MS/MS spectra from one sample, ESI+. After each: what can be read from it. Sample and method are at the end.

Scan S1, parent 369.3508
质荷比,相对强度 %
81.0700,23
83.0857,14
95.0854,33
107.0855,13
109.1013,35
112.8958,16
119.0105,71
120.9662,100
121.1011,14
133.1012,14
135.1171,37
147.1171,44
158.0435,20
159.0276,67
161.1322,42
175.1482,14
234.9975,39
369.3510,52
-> Ion formula C27H45+; adduct and structure open. It comes off at 0.7 min.

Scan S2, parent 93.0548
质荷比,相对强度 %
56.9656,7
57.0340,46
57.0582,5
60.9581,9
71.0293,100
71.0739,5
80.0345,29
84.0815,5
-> Ion formula C3H9O3+; adduct and structure open. Much of the strong signal is not assigned to this ion. It comes off at 0.7 min.

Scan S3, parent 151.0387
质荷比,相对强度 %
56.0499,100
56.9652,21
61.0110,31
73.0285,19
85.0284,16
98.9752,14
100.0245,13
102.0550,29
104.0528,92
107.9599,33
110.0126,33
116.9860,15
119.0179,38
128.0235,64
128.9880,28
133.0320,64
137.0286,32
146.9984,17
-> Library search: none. Formula: undetermined. Small ions: 102.0550 C4H8NO2+, 85.0284 C4H5O2+, 73.0285 C3H5O2+. It comes off at 0.7 min.

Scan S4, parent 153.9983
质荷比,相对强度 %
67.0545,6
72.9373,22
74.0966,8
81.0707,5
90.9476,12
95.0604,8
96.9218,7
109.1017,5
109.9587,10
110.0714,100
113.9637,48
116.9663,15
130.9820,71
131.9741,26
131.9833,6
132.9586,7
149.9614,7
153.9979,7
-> Reads as inorganic or metal-containing ion. A better scan would help confirm this. Confidence 0.78. It comes off at 0.7 min.

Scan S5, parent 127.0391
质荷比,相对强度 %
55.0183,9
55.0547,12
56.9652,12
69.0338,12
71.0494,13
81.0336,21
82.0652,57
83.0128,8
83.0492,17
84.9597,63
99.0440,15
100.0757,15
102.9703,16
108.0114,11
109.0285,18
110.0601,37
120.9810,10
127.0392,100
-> Best ion formula, uncertain: C6H7O3+. It comes off at 0.8 min.

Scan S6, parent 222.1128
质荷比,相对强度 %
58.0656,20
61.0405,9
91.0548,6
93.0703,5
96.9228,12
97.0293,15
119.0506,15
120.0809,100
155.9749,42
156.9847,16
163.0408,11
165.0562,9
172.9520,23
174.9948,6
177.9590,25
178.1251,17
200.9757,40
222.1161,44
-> Best ion formula, uncertain: C12H16NO3+. It comes off at 0.8 min.

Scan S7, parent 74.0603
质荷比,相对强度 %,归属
55.0547,21,
56.0499,75,C3H6N+
56.9652,6,
57.0339,57,C3H5O+
58.0297,4,C2H4NO+
59.5215,5,
71.0300,5,
74.0602,100,C3H8NO+ precursor
-> Likely formula C3H7NO ([M+H]+, ion C3H8NO+). Confidence 0.98. It comes off at 0.8 min.
Possible structures for C3H7NO [M+H]+ (probability): Aminoacetone, CC(=O)CN: 39%; Propanamide, CCC(N)=O: 4%; 3-Aminopropanal, NCCC=O: 3%; none of these: 54%

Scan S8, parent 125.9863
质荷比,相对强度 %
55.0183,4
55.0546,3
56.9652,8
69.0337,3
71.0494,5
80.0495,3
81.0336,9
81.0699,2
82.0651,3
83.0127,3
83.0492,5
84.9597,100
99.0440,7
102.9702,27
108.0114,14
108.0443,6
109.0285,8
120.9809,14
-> Likely calcium adduct ion: CaC3H4NO2+. Confidence 0.65. It comes off at 0.8 min.

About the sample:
Organism or sample type: Mus musculus
Acquired on: Q-Exactive
Preparation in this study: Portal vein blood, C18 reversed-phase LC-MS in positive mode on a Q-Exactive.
Material: portal vein blood
Medium: high-fat diet
Latitude and longitude as deposited: 32.84 N, 117.26 W
Genotype: LDLR knockout
Method: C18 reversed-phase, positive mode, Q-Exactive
Treatment: air (control)
Time: 4 weeks
Title: Mouse Blood Metabolites
Keywords: Mouse, Blood
